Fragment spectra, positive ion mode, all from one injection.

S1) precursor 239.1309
strong (>30%): 105.035 [C7H5O+] 163.077 [C10H11O2+ loss of C3H8O2]
medium (5-30%): 83.086 [C6H11+] 85.066 [C5H9O+] 97.106 106.040 133.089 144.112 147.117 [C11H15+ loss of C2H4O4] 155.152 174.076 184.098 184.989 191.081 194.110 208.070 215.102 221.156
Call: C13H19O4+; most likely C13H18O4 as [M+H]+. No structure assigned. Likely class: Benzene and substituted derivatives. A better scan would help confirm this. (p = 0.93). Eluted at 5.2 min.
Possible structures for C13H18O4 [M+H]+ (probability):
  1-(2-hydroxypropoxy)propan-2-yl benzoate, CC(O)COCC(C)OC(=O)c1ccccc1 (0.30)
  3-(3-hydroxypropoxy)propyl benzoate, O=C(OCCCOCCCO)c1ccccc1 (0.11)
  2-(2-hydroxypropoxy)propyl benzoate, CC(O)COC(C)COC(=O)c1ccccc1 (0.05)
  1-(1-hydroxypropan-2-yloxy)propan-2-yl benzoate, CC(CO)OCC(C)OC(=O)c1ccccc1 (0.05)
  2-(1-hydroxypropan-2-yloxy)propyl benzoate, CC(CO)OC(C)COC(=O)c1ccccc1 (0.03)
  not listed (0.46)

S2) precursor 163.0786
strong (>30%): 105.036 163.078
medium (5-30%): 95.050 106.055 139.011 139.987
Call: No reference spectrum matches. Formula candidates: C7H15O2S+ (score 0.23, explains 52%). Eluted at 5.2 min.

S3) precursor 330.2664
strong (>30%): 149.063 [C9H9O2+]
medium (5-30%): 95.090 99.084 105.035 [C7H5O+] 109.104 139.114 [C9H15O+] 149.134 [C11H17+] 150.061 155.111 195.142 213.150 [C12H21O3+] 214.152 277.218 [C18H29O2+ loss of 2 H2O + NH3] 279.233 295.230 [C18H31O3+ loss of H2O + NH3] 296.234 297.238 313.192
Call: Ion formula probably C18H36NO4+. (p = 0.81). Eluted at 5.3 min.

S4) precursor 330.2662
strong (>30%): 149.062 [C9H9O2+]
medium (5-30%): 105.035 [C7H5O+] 125.100 155.111 196.144 268.265 [C17H34NO+ loss of CH2O3] 269.266 277.220 [C18H29O2+ loss of 2 H2O + NH3] 278.223 295.227 [C18H31O3+ loss of H2O + NH3] 311.220
weak (<5%): 95.050 [C6H7O+] 107.089 131.086 [C10H11+] 150.070 241.194 312.263 313.227
Call: Ion formula probably C18H36NO4+. (p = 0.78). Eluted at 5.4 min.

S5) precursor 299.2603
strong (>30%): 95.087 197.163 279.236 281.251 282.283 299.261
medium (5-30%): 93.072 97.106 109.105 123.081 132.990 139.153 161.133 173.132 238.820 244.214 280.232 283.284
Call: Ion formula probably C18H35O3+. Much of the strong signal is not assigned to this ion. Eluted at 5.5 min.

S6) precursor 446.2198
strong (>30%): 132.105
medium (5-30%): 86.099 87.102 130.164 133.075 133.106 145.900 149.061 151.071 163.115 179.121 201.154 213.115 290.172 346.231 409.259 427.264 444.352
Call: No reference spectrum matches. No confident formula. Fragments with one fitting formula: 132.105 C6H14NO2+. Eluted at 5.6 min.

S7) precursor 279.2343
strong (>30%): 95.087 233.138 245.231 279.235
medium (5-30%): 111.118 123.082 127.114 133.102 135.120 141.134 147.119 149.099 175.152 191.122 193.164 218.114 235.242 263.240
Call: Ion formula probably C18H31O2+. Eluted at 5.6 min.

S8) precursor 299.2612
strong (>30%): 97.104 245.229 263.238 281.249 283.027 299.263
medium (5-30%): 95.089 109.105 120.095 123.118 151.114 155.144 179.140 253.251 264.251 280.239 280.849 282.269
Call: Composition C18H35O3+; not identified further. Much of the strong signal is not assigned to this ion. Eluted at 5.6 min.

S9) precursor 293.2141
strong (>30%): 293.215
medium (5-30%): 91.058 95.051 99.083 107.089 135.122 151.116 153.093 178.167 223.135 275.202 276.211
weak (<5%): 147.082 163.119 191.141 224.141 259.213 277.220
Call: Ion formula probably C18H29O3+. Eluted at 5.6 min.

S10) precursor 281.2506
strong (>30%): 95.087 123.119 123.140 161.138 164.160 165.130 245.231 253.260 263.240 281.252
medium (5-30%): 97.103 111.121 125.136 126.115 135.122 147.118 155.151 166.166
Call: Ion formula probably C18H33O2+. Eluted at 5.6 min.

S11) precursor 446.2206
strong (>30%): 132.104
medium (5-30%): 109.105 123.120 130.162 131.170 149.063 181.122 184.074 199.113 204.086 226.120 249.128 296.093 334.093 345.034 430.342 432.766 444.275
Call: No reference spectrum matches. No confident formula. Fragments with one fitting formula: 132.104 C6H14NO2+, 130.162 C8H20N+. Eluted at 5.7 min.

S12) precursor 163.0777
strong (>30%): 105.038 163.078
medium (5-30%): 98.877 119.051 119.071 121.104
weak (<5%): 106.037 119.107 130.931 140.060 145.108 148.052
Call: Composition C10H11O2+; not identified further. A better scan would help confirm this. Eluted at 5.7 min.

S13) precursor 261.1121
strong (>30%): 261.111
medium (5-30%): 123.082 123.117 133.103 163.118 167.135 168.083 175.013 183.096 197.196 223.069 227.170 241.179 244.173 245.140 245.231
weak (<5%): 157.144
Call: Composition C13H18NaO4+; not identified further. This ion alone may not settle the call. Eluted at 5.7 min.

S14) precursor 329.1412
strong (>30%): 149.062 [C9H9O2+] 163.078 [C10H11O2+]
medium (5-30%): 105.037 119.052 150.064 164.083 165.086 171.109 293.214 313.185
weak (<5%): 91.056 120.060 126.138 138.002 144.012 163.113 [C11H15O+] 246.159 314.161
Call: C19H21O5+; most likely C19H20O5 as [M+H]+. No structure assigned. A better scan would help confirm this. (p = 0.81). Eluted at 5.8 min.

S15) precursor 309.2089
strong (>30%): 193.126 [C12H17O2+] 291.197 [C18H27O3+ loss of H2O]
medium (5-30%): 107.086 [C8H11+] 179.111 194.129 293.213 309.210 [C18H29O4+ precursor]
weak (<5%): 121.103 [C9H13+] 133.103 [C10H13+] 147.124 157.089 164.113 192.139 208.142 247.209 [C17H27O+ loss of CH2O3] 263.200 [C17H27O2+ loss of CH2O2] 290.217 292.199
Call: Tentatively the lipid FA 18:4;O2 (C18H28O4, [M+H]+). (p = 0.53). Eluted at 5.8 min.

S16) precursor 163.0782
strong (>30%): 105.036 [C7H5O+ loss of C3H6O] 163.078 [C10H11O2+ precursor]
medium (5-30%): 80.906 106.039 117.081 119.051 [C8H7O+ loss of C2H4O]
Call: Composition C10H11O2+; not identified further. A better scan would help confirm this. (p = 0.94). Eluted at 5.8 min.
Possible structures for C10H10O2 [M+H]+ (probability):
  Benzoylacetone, CC(=O)CC(=O)c1ccccc1 (0.33)
  Allyl benzoate, C=CCOC(=O)c1ccccc1 (0.08)
  not listed (0.59)

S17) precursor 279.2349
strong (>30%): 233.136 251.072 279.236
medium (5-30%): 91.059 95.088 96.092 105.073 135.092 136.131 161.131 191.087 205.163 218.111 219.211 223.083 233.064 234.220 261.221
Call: Ion formula probably C18H31O2+. Eluted at 5.9 min.

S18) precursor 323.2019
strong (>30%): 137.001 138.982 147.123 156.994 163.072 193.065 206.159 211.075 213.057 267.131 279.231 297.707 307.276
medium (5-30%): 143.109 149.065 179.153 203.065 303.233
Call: Ion formula probably C15H32O5P+. A better scan would help confirm this. Much of the strong signal is not assigned to this ion. Eluted at 5.9 min.

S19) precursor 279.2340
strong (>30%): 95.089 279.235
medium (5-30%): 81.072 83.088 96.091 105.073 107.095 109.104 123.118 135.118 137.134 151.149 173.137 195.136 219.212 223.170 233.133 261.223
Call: Composition C18H31O2+; not identified further. Eluted at 5.9 min.

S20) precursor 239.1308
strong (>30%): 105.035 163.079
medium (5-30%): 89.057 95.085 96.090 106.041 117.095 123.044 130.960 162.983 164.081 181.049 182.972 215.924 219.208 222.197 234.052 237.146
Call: Ion formula probably C13H19O4+. A better scan would help confirm this. Much of the strong signal is not assigned to this ion. Eluted at 5.9 min.

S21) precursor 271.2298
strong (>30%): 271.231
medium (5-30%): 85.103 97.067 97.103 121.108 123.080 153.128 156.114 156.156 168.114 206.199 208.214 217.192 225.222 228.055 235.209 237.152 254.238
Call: Ion formula probably C16H31O3+. A better scan would help confirm this. Eluted at 6.0 min.

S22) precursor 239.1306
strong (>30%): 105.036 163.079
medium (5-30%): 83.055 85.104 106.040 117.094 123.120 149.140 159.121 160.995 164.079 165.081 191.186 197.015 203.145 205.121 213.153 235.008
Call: Composition C13H19O4+; not identified further. A better scan would help confirm this. Much of the strong signal is not assigned to this ion. Eluted at 6.0 min.

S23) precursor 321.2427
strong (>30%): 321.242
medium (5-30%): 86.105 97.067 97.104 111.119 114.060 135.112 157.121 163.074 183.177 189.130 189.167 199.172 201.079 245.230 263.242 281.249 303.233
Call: Ion formula probably C20H33O3+. Eluted at 6.2 min.

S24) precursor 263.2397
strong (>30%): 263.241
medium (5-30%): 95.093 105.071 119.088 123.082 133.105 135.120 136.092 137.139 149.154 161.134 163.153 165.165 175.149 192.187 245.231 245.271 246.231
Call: Composition C18H31O+; not identified further. Eluted at 6.2 min.

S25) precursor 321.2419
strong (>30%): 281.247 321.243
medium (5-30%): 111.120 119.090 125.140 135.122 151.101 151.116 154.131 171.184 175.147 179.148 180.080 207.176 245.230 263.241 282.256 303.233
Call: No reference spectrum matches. Formula candidates: C20H33O3+ (score 0.62, explains 41%). Under C20H33O3+: main product ions: 303.233 C20H31O2+, 263.241 C18H31O+, 245.230 C18H29+, 207.176 C14H23O+. Precursor loses H2O to 303.233. Eluted at 6.2 min.

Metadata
Source: Homo sapiens
MS platform: maXis
Preparation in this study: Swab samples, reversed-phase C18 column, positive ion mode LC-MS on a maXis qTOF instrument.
Sample metadata: method: C18 column, positive mode, maXis; material: skin swab, navel
Project: Surferbiome Morocco
Tags: surferbiome, americangut
Accession: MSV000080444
